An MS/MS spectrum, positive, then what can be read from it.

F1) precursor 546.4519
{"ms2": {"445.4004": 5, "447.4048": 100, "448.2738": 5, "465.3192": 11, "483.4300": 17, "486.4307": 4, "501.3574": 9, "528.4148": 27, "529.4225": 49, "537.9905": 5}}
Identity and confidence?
Ion formula probably C34H60NO4+. This scan alone may not settle the call. It comes off at 37.1 min.
Peak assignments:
  529.4225: C34H57O4+ loss of NH3
  528.4148: C34H56O4+•
  447.4048: C29H53NO2+•
  445.4004: C30H53O2+

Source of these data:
Organism: Mus musculus
Instrument: LTQ Orbitrap Velos
Method: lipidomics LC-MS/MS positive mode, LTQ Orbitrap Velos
Material: lung
Time: 1 days
Dataset: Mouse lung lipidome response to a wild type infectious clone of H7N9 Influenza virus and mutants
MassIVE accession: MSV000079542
